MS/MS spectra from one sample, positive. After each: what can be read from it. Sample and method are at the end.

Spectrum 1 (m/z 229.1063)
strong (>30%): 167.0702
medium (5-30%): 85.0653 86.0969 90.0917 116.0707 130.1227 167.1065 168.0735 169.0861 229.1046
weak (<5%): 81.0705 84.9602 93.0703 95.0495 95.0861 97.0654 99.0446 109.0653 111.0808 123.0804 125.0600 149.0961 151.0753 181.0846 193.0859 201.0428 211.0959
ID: Low-mass fragments fit 90.0917 C4H12NO+, 86.0969 C5H12N+, 85.0653 C5H9O+. Often a marker: 86.0969 (leucine or isoleucine immonium); isomers are possible. No formula scored well. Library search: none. Retention time: 49 s.

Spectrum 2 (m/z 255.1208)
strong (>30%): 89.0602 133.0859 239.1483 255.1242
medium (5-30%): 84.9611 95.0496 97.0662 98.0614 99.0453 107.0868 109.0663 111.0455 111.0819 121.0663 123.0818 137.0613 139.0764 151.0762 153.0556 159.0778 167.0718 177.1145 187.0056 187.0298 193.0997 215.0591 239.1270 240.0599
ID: Low-mass fragments fit 89.0602 C4H9O2+. Often a marker: 89.0602 (polyethylene glycol unit); isomers are possible. No formula scored well. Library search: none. Retention time: 50 s.

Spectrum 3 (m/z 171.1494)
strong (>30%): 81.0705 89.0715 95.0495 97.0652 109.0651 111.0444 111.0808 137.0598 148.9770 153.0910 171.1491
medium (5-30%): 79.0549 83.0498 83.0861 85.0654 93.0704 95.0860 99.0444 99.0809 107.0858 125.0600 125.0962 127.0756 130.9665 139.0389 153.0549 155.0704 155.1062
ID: Ion formula probably C9H19N2O+. The call may need more than this one scan. Much of the strong signal is not assigned to this ion. Retention time: 51 s.

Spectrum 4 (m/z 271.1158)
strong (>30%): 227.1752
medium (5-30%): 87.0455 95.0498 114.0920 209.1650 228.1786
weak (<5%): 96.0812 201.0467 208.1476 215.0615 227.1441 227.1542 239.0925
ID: Low-mass fragments fit 114.0920 C6H12NO+, 95.0498 C6H7O+. No formula scored well. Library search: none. Retention time: 51 s.

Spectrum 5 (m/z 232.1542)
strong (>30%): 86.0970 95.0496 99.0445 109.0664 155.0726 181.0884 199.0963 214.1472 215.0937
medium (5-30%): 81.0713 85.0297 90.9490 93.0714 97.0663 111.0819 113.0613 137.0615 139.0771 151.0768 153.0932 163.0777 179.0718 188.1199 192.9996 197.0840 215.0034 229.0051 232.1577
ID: Ion formula probably C11H22NO4+. Much of the strong signal is not assigned to this ion. Retention time: 52 s.

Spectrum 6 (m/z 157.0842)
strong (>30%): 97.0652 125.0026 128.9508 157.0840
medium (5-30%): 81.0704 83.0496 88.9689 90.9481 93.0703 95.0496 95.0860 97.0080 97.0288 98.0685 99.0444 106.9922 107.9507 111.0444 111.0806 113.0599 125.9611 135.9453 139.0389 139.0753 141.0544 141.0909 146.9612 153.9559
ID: Ion formula probably C6H14NaO3+. The call may need more than this one scan. Retention time: 52 s.

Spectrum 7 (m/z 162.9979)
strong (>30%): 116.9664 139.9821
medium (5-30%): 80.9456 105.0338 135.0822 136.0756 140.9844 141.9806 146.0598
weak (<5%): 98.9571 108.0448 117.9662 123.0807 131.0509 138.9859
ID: Reads as inorganic or metal-containing ion. Estimated probability 0.80. Retention time: 53 s.

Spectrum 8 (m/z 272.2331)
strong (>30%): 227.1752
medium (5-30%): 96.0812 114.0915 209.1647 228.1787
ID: Precursor loses C2H7N to 227.1752. Low-mass fragments fit 114.0915 C6H12NO+, 96.0812 C6H10N+. Ranked ion formulas (unconfirmed): C14H30N3O2+ (score 0.29, explains 51%). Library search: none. Retention time: 53 s.

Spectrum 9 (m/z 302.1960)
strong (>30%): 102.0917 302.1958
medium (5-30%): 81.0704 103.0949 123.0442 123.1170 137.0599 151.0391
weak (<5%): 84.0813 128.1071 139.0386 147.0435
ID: Likely CC1(C)CC(OC(=O)CCC(=O)O)CC(C)(C)N1CCO (C15H27NO5, [M+H]+). Estimated probability 0.71. Retention time: 54 s.
Peaks:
m/z 81.0704 C6H9+
m/z 102.0917 C5H12NO+
m/z 123.0442 C7H7O2+ (loss of C8H21NO3)
m/z 123.1170 C9H15+ (loss of C6H13NO5)
m/z 137.0599 C8H9O2+ (loss of C7H19NO3)
m/z 139.0386 C7H7O3+ (loss of C8H21NO2)
m/z 151.0391 C8H7O3+ (loss of C7H21NO2)
m/z 302.1958 precursor
Ranked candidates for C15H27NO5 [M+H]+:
CC1(C)CC(OC(=O)CCC(=O)O)CC(C)(C)N1CCO 71%
other 29%

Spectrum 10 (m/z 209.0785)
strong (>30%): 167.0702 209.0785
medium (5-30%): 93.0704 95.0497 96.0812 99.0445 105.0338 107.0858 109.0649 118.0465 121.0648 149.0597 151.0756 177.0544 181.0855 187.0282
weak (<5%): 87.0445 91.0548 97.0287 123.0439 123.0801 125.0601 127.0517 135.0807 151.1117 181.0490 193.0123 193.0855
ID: Likely formula C9H14O4 ([M+Na]+, ion C9H14NaO4+). This ion alone may not settle the call. Estimated probability 0.86. Retention time: 55 s.
Peaks:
m/z 87.0445 C4H7O2+ (loss of C5H7NaO2)
m/z 91.0548 C7H7+ (loss of C2H7NaO4)
m/z 93.0704 C7H9+ (loss of C2H5NaO4)
m/z 95.0497 C6H7O+ (loss of C3H7NaO3)
m/z 97.0287 C5H5O2+ (loss of C4H9NaO2)
m/z 99.0445 C5H7O2+ (loss of C4H7NaO2)
m/z 105.0338 C7H5O+ (loss of C2H9NaO3)
m/z 107.0858 C8H11+ (loss of CH3NaO4)
m/z 109.0649 C7H9O+ (loss of C2H5NaO3)
m/z 121.0648 C8H9O+ (loss of CH5NaO3)
m/z 149.0597 C9H9O2+ (loss of H5NaO2)
m/z 151.0756 C9H11O2+ (loss of H3NaO2)
m/z 167.0702 C9H11O3+ (loss of H3NaO)
m/z 209.0785 precursor

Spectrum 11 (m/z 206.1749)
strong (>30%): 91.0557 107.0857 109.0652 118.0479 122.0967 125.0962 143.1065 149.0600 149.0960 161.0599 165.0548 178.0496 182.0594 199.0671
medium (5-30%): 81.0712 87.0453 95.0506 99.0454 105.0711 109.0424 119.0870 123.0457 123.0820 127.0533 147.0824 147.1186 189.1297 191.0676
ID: Ion formula probably C10H24NO3+. Much of the strong signal is not assigned to this ion. Retention time: 56 s.

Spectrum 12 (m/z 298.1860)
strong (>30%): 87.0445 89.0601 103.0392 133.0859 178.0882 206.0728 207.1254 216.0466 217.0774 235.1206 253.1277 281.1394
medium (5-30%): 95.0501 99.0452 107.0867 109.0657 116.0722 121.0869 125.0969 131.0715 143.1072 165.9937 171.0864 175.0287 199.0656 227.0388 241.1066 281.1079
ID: Precursor loses C2H7N to 253.1277. Low-mass fragments fit 143.1072 C8H15O2+, 89.0601 C4H9O2+, 87.0445 C4H7O2+. Often a marker: 89.0601 (polyethylene glycol unit); isomers are possible. Ranked ion formulas (unconfirmed): C12H28NO7+ (score 0.28, explains 43%). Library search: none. Retention time: 57 s.

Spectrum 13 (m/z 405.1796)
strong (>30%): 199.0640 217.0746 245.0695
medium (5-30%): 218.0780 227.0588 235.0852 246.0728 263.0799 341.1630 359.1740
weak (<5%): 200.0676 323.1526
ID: Ranked ion formulas (unconfirmed): C16H29N4O6S+ (score 0.28, explains 97%). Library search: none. Retention time: 58 s.

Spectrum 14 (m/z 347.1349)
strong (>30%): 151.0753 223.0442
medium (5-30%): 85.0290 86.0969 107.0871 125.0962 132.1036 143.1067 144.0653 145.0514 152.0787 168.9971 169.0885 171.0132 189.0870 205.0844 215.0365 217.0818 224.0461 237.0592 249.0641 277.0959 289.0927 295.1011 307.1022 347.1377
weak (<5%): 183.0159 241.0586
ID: Low-mass fragments fit 144.0653 C6H10NO3+, 143.1067 C8H15O2+, 86.0969 C5H12N+, 85.0290 C4H5O2+. No formula scored well. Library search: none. Retention time: 59 s.

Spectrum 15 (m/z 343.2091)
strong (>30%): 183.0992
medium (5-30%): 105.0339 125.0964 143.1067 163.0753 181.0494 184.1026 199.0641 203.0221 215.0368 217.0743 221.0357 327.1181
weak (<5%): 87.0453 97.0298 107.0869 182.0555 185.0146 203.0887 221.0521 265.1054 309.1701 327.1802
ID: Ion formula probably C16H32NaO6+. Estimated probability 0.85. Retention time: 60 s.
Peaks:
m/z 105.0339 C7H5O+
m/z 143.1067 C8H15O2+
m/z 163.0753 C10H11O2+ (loss of C6H21NaO4)
m/z 183.0992 C8H16NaO3+ (loss of C8H16O3)

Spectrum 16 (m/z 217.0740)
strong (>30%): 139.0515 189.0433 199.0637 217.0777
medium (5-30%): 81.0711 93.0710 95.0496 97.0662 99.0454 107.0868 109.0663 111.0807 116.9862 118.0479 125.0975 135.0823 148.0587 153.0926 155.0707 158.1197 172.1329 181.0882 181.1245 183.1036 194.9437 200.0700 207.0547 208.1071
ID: Precursor loses H2O to 199.0637, C2H4 to 189.0433. Low-mass fragments fit 111.0807 C7H11O+, 95.0496 C6H7O+. No formula scored well. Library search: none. Retention time: 60 s.

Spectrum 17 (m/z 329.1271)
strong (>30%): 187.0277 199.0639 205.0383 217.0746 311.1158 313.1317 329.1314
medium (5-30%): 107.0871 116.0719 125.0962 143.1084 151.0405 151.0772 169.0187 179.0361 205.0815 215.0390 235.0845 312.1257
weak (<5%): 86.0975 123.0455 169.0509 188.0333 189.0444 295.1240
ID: Ranked ion formulas (unconfirmed): C13H21N4O4S+ (score 0.19, explains 84%). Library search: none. Retention time: 60 s.

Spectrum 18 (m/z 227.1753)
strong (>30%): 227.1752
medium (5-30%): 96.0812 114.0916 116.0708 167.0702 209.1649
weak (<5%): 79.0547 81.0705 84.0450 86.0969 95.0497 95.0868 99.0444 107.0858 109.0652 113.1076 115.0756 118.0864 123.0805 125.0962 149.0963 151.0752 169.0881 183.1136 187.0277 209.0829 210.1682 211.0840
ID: Ion formula probably C12H23N2O2+. This scan alone may not settle the call. Estimated probability 0.90. Retention time: 60 s.
Peaks:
m/z 79.0547 C6H7+ (loss of C6H16N2O2)
m/z 81.0705 C6H9+ (loss of C6H14N2O2)
m/z 84.0450 C4H6NO+ (loss of C8H17NO)
m/z 86.0969 C5H12N+ (loss of C7H11NO2)
m/z 95.0497 C6H7O+ (loss of C6H16N2O)
m/z 96.0812 C6H10N+ (loss of C6H13NO2)
m/z 99.0444 C5H7O2+ (loss of C7H16N2)
m/z 107.0858 C8H11+ (loss of C4H12N2O2)
m/z 109.0652 C7H9O+ (loss of C5H14N2O)
m/z 113.1076 C6H13N2+ (loss of C6H10O2)
m/z 114.0916 C6H12NO+ (loss of C6H11NO)
m/z 115.0756 C6H11O2+ (loss of C6H12N2)
m/z 116.0708 C5H10NO2+ (loss of C7H13N)
m/z 118.0864 C5H12NO2+ (loss of C7H11N)
m/z 149.0963 C10H13O+ (loss of C2H10N2O)
m/z 183.1136 C9H15N2O2+ (loss of C3H8)
m/z 209.1649 C12H21N2O+ (loss of H2O)
m/z 227.1752 precursor

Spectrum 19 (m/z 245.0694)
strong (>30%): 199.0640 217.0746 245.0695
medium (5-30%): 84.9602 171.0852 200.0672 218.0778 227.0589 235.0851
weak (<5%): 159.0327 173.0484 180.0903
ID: Reads as metal adduct ion. Estimated probability 0.85. Retention time: 60 s.

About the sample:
Species: Homo sapiens
Acquired on: Q Exactive
Preparation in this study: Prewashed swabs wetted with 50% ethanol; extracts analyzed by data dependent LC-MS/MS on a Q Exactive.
Extract: 50% ethanol swab
Material: skin and surface swab
Project: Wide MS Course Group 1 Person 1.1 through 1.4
